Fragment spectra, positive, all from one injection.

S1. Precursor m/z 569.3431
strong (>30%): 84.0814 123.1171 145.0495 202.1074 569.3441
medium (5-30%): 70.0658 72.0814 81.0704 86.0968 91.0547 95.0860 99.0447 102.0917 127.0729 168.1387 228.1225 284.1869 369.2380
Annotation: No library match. No formula scored well. Low-mass fragments fit 168.1387 C10H18NO+, 123.1171 C9H15+, 102.0917 C5H12NO+, 99.0447 C5H7O2+, 95.0860 C7H11+, 91.0547 C7H7+, 86.0968 C5H12N+, 84.0814 C5H10N+, 81.0704 C6H9+, 72.0814 C4H10N+, 70.0658 C4H8N+. Possible markers: 84.0814 (lysine or pipecolate immonium). It comes off at 8.7 min.

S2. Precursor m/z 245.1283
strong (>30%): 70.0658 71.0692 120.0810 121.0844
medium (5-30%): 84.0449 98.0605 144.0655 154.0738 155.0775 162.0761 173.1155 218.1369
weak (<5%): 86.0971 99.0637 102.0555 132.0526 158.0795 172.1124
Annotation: [M+H]+ of C14H16N2O2; probably cyclo(L-Phe-D-Pro), O=C1NC(Cc2ccccc2)C(=O)N2CCCC12 or a near isomer. It comes off at 8.7 min.
Peak assignments: 70.0658: C4H8N+; 84.0449: C4H6NO+; 98.0605: C5H8NO+; 120.0810: C8H10N+; 154.0738: C7H10N2O2+•
Chance of each structure for C14H16N2O2 [M+H]+: cyclo(L-Phe-D-Pro), O=C1NC(Cc2ccccc2)C(=O)N2CCCC12: 86%; not listed: 14%

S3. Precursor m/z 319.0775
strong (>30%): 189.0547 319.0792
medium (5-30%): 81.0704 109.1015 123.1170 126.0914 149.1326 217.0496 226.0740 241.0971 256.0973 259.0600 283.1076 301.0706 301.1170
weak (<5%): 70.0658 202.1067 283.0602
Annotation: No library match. No formula scored well. Low-mass fragments fit 109.1015 C8H13+, 81.0704 C6H9+. It comes off at 8.8 min.

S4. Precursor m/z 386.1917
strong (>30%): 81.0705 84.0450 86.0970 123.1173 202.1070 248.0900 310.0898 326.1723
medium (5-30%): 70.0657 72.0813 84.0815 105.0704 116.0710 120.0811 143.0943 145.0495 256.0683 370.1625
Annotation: Likely formula C17H27N3O7 ([M+H]+, ion C17H28N3O7+). This scan alone may not settle the call. It comes off at 8.8 min.
Peak assignments: 70.0657: C4H8N+; 72.0813: C4H10N+; 81.0705: C6H9+; 84.0450: C4H6NO+; 84.0815: C5H10N+; 86.0970: C5H12N+; 105.0704: C8H9+; 116.0710: C5H10NO2+; 120.0811: C8H10N+; 123.1173: C9H15+; 145.0495: C6H9O4+; 202.1070: C9H16NO4+; 326.1723: C15H24N3O5+; 370.1625: C16H24N3O7+

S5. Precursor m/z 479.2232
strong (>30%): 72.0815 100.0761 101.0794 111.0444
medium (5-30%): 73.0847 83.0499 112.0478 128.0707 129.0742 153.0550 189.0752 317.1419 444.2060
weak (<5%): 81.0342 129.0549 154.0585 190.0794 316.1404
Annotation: Tentative composition C20H35N2O11+. This ion alone may not settle the call. It comes off at 8.8 min.
Peak assignments: 72.0815: C4H10N+; 81.0342: C5H5O+; 83.0499: C5H7O+; 100.0761: C5H10NO+; 111.0444: C6H7O2+; 128.0707: C6H10NO2+; 129.0549: C6H9O3+; 153.0550: C8H9O3+

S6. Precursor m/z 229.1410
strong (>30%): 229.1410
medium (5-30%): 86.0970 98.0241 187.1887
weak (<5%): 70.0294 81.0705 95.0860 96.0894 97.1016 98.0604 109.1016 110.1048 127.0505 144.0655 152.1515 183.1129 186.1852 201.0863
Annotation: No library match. No formula scored well. Low-mass fragments fit 86.0970 C5H12N+. Possible markers: 86.0970 (leucine or isoleucine immonium). It comes off at 8.8 min.

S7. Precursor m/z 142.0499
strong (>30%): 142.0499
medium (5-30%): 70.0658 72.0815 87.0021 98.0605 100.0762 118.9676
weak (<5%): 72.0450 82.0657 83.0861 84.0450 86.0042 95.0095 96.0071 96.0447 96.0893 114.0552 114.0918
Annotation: The ion is C6H8NO3+. This scan alone may not settle the call. It comes off at 8.8 min.

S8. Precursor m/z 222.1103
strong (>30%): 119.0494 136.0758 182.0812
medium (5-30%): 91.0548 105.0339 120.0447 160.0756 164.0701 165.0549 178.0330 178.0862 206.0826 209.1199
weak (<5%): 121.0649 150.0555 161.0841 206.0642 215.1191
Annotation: Likely formula C10H17NO3 ([M+Na]+, ion C10H17NNaO3+). This ion alone may not settle the call. It comes off at 8.8 min.
Peak assignments: 91.0548: C7H7+; 105.0339: C7H5O+; 119.0494: C8H7O+; 120.0447: C7H6NO+; 136.0758: C8H10NO+

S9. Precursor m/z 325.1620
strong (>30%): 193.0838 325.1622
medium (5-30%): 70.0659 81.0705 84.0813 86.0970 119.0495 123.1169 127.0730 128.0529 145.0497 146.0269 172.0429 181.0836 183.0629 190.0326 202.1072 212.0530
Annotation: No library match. No formula scored well. Low-mass fragments fit 145.0497 C6H9O4+, 123.1169 C9H15+, 86.0970 C5H12N+, 84.0813 C5H10N+, 81.0705 C6H9+. Possible markers: 84.0813 (lysine or pipecolate immonium). It comes off at 8.9 min.

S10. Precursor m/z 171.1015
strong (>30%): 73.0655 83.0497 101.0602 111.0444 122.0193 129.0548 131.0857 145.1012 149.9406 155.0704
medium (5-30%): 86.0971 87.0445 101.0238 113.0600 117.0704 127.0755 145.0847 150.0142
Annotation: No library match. No formula scored well. Neutral losses: C3H6 to 129.0548, 3 H2O to 117.0704. Low-mass fragments fit 155.0704 C8H11O3+, 129.0548 C6H9O3+, 127.0755 C7H11O2+, 113.0600 C6H9O2+, 111.0444 C6H7O2+, 101.0602 C5H9O2+, 101.0238 C4H5O3+, 87.0445 C4H7O2+, 83.0497 C5H7O+. It comes off at 8.9 min.

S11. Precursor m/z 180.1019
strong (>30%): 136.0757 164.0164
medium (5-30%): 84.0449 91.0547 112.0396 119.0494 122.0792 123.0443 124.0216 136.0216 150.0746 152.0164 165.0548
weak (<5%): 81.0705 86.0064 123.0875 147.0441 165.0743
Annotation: Likely formula C10H13NO2 ([M+H]+, ion C10H14NO2+). Some main peaks are unassigned, so the spectrum may be mixed. It comes off at 8.9 min.

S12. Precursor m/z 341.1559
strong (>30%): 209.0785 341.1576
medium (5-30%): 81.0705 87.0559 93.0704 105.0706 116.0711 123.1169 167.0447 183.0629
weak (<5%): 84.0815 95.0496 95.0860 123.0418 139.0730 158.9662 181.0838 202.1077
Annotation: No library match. No formula scored well. Low-mass fragments fit 123.1169 C9H15+, 116.0711 C5H10NO2+, 105.0706 C8H9+, 95.0860 C7H11+, 95.0496 C6H7O+, 93.0704 C7H9+, 87.0559 C3H7N2O+, 84.0815 C5H10N+, 81.0705 C6H9+. It comes off at 8.9 min.

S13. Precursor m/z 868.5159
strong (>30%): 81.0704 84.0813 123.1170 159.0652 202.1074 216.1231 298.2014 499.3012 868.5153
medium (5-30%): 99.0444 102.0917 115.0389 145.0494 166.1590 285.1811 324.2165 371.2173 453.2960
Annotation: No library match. No formula scored well. Low-mass fragments fit 166.1590 C11H20N+, 123.1170 C9H15+, 115.0389 C5H7O3+, 102.0917 C5H12NO+, 99.0444 C5H7O2+, 84.0813 C5H10N+, 81.0704 C6H9+. Possible markers: 84.0813 (lysine or pipecolate immonium). It comes off at 8.9 min.

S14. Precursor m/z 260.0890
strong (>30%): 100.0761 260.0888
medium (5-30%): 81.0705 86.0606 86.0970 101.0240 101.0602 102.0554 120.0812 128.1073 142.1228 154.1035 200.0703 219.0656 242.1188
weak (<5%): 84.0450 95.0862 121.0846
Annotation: Tentative composition C12H15NNaO4+. This ion alone may not settle the call. It comes off at 8.9 min.
Peak assignments: 81.0705: C6H9+; 84.0450: C4H6NO+; 86.0606: C4H8NO+; 86.0970: C5H12N+; 95.0862: C7H11+; 100.0761: C5H10NO+; 101.0240: C4H5O3+; 101.0602: C5H9O2+; 102.0554: C4H8NO2+; 120.0812: C8H10N+; 200.0703: C12H10NO2+; 219.0656: C12H11O4+; 260.0888: precursor

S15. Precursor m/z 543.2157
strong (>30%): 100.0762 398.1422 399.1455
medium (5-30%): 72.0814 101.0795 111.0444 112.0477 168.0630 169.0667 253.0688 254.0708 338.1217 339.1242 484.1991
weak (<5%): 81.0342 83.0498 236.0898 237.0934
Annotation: Likely formula C22H36N2O12 ([M+Na]+, ion C22H36N2NaO12+). This ion alone may not settle the call. It comes off at 8.9 min.
Peak assignments: 72.0814: C4H10N+; 81.0342: C5H5O+; 83.0498: C5H7O+; 100.0762: C5H10NO+; 111.0444: C6H7O2+; 168.0630: C6H11NNaO3+; 253.0688: C10H14NaO6+; 338.1217: C14H21NNaO7+; 339.1242: C20H19O5+; 398.1422: C16H25NNaO9+

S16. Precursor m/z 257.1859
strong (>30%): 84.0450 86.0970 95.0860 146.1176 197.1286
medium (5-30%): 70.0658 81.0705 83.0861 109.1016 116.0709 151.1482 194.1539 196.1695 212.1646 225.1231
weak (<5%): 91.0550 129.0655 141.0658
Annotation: Tentative composition C13H25N2O3+. It comes off at 8.9 min.
Peak assignments: 70.0658: C4H8N+; 81.0705: C6H9+; 83.0861: C6H11+; 84.0450: C4H6NO+; 86.0970: C5H12N+; 91.0550: C7H7+; 95.0860: C7H11+; 109.1016: C8H13+; 116.0709: C5H10NO2+; 129.0655: C5H9N2O2+; 141.0658: C6H9N2O2+; 146.1176: C7H16NO2+; 151.1482: C11H19+; 194.1539: C12H20NO+; 196.1695: C12H22NO+; 197.1286: C10H17N2O2+; 212.1646: C12H22NO2+

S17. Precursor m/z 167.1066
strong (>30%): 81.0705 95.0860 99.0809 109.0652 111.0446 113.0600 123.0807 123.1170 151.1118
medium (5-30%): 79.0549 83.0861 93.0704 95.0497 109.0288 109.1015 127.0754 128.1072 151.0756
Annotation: Likely formula C10H14O2 ([M+H]+, ion C10H15O2+). It comes off at 8.9 min.
Peak assignments: 79.0549: C6H7+; 81.0705: C6H9+; 83.0861: C6H11+; 93.0704: C7H9+; 95.0497: C6H7O+; 95.0860: C7H11+; 99.0809: C6H11O+; 109.0288: C6H5O2+; 109.0652: C7H9O+; 109.1015: C8H13+; 111.0446: C6H7O2+; 113.0600: C6H9O2+; 123.0807: C8H11O+; 123.1170: C9H15+; 127.0754: C7H11O2+; 151.0756: C9H11O2+

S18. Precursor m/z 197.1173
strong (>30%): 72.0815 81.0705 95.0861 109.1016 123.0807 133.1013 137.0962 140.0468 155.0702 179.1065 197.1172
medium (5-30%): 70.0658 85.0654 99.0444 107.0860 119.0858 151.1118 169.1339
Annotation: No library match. No formula scored well. Neutral losses: H2O to 179.1065, C3H6 to 155.0702, C2H4O2 to 137.0962, CH2O2 + H2O to 133.1013. Low-mass fragments fit 155.0702 C8H11O3+, 151.1118 C10H15O+, 137.0962 C9H13O+, 133.1013 C10H13+, 123.0807 C8H11O+, 119.0858 C9H11+, 109.1016 C8H13+, 107.0860 C8H11+, 99.0444 C5H7O2+, 95.0861 C7H11+, 85.0654 C5H9O+, 81.0705 C6H9+, 72.0815 C4H10N+. It comes off at 9.0 min.

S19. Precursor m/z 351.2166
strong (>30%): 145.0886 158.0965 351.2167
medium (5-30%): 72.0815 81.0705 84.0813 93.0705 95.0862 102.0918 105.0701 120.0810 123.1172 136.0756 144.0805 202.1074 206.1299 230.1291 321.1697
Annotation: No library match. No formula scored well. Low-mass fragments fit 158.0965 C11H12N+, 136.0756 C8H10NO+, 123.1172 C9H15+, 120.0810 C8H10N+, 105.0701 C8H9+, 102.0918 C5H12NO+, 95.0862 C7H11+, 93.0705 C7H9+, 84.0813 C5H10N+, 81.0705 C6H9+, 72.0815 C4H10N+. Possible markers: 136.0756 (tyrosine immonium), 120.0810 (phenylalanine immonium), 84.0813 (lysine or pipecolate immonium). It comes off at 9.0 min.

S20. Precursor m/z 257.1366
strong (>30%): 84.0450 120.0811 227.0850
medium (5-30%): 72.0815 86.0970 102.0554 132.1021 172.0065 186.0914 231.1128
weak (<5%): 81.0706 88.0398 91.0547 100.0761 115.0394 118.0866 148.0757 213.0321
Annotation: Tentative composition C16H18NO2+. The selected precursor is its M+1 isotope peak. It comes off at 9.0 min.

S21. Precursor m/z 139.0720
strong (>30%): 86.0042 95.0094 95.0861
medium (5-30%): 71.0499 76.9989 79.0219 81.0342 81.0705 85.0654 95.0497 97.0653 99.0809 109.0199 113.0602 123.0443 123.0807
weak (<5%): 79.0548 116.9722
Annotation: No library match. No formula scored well. Low-mass fragments fit 99.0809 C6H11O+, 85.0654 C5H9O+, 71.0499 C4H7O+. It comes off at 9.0 min.

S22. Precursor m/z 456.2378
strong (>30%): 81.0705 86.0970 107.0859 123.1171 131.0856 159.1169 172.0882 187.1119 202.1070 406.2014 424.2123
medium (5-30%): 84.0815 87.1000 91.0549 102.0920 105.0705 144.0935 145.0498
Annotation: The ion is C26H34NO6+. This scan alone may not settle the call. It comes off at 9.0 min.
Peak assignments: 81.0705: C6H9+; 84.0815: C5H10N+; 86.0970: C5H12N+; 91.0549: C7H7+; 102.0920: C5H12NO+; 105.0705: C8H9+; 107.0859: C8H11+; 123.1171: C9H15+; 131.0856: C10H11+; 144.0935: C11H12+•; 145.0498: C6H9O4+; 159.1169: C12H15+; 172.0882: C12H12O+•; 187.1119: C13H15O+; 202.1070: C9H16NO4+; 406.2014: C25H28NO4+; 424.2123: C25H30NO5+
Chance of each structure for C26H33NO6 [M+H]+: COC1C=CC=CC=CCC(O)C(C)C(O)C(C)=CCCC2=CC(=O)C=C(NC(=O)C1)C2=O: 16%; not listed: 84%

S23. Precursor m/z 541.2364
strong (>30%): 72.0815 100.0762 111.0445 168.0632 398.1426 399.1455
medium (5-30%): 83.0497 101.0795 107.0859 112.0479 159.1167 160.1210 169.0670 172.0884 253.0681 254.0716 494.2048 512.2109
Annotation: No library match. No formula scored well. Low-mass fragments fit 159.1167 C12H15+, 111.0445 C6H7O2+, 107.0859 C8H11+, 100.0762 C5H10NO+, 83.0497 C5H7O+, 72.0815 C4H10N+. It comes off at 9.0 min.

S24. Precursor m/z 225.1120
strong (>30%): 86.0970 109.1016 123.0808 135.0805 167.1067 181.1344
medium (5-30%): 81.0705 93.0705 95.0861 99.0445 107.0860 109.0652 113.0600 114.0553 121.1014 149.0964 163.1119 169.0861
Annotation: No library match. No formula scored well. Neutral losses: C5H8O4 to 93.0705. Low-mass fragments fit 163.1119 C11H15O+, 149.0964 C10H13O+, 135.0805 C9H11O+, 123.0808 C8H11O+, 121.1014 C9H13+, 113.0600 C6H9O2+, 109.1016 C8H13+, 109.0652 C7H9O+, 107.0860 C8H11+, 99.0445 C5H7O2+, 95.0861 C7H11+, 93.0705 C7H9+, 86.0970 C5H12N+, 81.0705 C6H9+. Possible markers: 86.0970 (leucine or isoleucine immonium). It comes off at 9.1 min.

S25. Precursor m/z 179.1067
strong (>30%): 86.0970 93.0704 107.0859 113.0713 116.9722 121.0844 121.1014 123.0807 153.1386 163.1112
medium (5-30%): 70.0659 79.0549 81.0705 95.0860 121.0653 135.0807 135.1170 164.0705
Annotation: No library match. No formula scored well. Neutral losses: CO2 to 135.1170. Low-mass fragments fit 135.1170 C10H15+, 135.0807 C9H11O+, 123.0807 C8H11O+, 121.1014 C9H13+, 121.0653 C8H9O+, 113.0713 C5H9N2O+, 107.0859 C8H11+, 95.0860 C7H11+, 93.0704 C7H9+, 86.0970 C5H12N+, 81.0705 C6H9+, 79.0549 C6H7+. Possible markers: 86.0970 (leucine or isoleucine immonium). It comes off at 9.1 min.

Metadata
Study organism: Streptomyces
Mass spectrometer: Q Exactive
Extract: methanol
Dataset: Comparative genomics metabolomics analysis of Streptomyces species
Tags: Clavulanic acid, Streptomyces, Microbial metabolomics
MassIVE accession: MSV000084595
